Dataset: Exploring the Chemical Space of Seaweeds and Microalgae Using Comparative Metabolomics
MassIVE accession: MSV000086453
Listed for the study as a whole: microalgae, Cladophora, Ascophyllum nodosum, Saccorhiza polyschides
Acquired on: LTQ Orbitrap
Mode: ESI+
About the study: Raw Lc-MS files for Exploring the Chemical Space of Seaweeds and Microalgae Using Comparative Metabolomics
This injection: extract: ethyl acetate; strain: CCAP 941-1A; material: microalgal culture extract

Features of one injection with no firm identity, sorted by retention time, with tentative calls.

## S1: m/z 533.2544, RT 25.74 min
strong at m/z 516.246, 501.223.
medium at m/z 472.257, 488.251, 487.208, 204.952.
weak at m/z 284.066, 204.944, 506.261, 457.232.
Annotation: Tentative composition C33H33N4O3+. This scan alone may not settle the call. Some main peaks are unassigned, so the spectrum may be mixed.

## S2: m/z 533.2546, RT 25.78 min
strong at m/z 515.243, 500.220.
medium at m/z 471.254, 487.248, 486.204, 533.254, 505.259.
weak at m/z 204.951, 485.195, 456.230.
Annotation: Ion C33H33N4O3+, likely [M+H]+ of C33H32N4O3; structure open. Estimated probability 0.79.
Fragment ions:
m/z 471.254 C32H31N4+
m/z 486.204 C31H26N4O2+•
m/z 487.248 C32H31N4O+
m/z 500.220 C32H28N4O2+•
m/z 505.259 C32H33N4O2+
m/z 515.243 C33H31N4O2+
m/z 533.254 C33H33N4O3+ (precursor)

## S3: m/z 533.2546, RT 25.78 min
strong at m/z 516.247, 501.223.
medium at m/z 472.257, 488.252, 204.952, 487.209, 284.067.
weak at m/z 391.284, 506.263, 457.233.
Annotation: Tentative composition C33H33N4O3+. This scan alone may not settle the call. Some main peaks are unassigned, so the spectrum may be mixed.

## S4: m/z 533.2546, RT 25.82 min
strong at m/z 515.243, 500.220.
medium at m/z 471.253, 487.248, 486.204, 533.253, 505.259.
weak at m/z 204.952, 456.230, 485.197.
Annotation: Ion C33H33N4O3+, likely [M+H]+ of C33H32N4O3; structure open. Class: Tetrapyrroles and derivatives. This scan alone may not settle the call. Estimated probability 0.75.
Fragment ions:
m/z 471.253 C32H31N4+
m/z 485.197 C31H25N4O2+
m/z 486.204 C31H26N4O2+•
m/z 487.248 C32H31N4O+
m/z 500.220 C32H28N4O2+•
m/z 505.259 C32H33N4O2+
m/z 515.243 C33H31N4O2+
m/z 533.253 C33H33N4O3+ (precursor)

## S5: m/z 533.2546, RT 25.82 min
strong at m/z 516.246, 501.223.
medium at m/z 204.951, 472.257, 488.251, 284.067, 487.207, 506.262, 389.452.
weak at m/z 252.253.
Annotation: Tentative composition C33H33N4O3+. This scan alone may not settle the call. Some main peaks are unassigned, so the spectrum may be mixed.

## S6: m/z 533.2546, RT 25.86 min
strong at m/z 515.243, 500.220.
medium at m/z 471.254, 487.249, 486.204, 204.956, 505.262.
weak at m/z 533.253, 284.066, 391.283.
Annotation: Ion C33H33N4O3+, likely [M+H]+ of C33H32N4O3; structure open. This scan alone may not settle the call. Estimated probability 0.75.
Fragment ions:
m/z 471.254 C32H31N4+
m/z 486.204 C31H26N4O2+•
m/z 487.249 C32H31N4O+
m/z 500.220 C32H28N4O2+•
m/z 515.243 C33H31N4O2+
m/z 533.253 C33H33N4O3+ (precursor)

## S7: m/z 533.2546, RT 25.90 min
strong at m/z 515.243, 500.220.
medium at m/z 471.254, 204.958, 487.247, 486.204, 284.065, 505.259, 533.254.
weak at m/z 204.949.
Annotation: Ion C33H33N4O3+, likely [M+H]+ of C33H32N4O3; structure open. Class: Tetrapyrroles and derivatives. This scan alone may not settle the call. Estimated probability 0.75.
Fragment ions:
m/z 471.254 C32H31N4+
m/z 486.204 C31H26N4O2+•
m/z 500.220 C32H28N4O2+•
m/z 505.259 C32H33N4O2+
m/z 515.243 C33H31N4O2+
m/z 533.254 C33H33N4O3+ (precursor)

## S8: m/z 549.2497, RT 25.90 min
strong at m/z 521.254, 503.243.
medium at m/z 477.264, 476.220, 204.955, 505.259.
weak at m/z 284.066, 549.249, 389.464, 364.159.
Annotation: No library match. No formula scored well. Mass differences fit CO to 521.254, CO2 to 505.259, CH2O2 to 503.243.
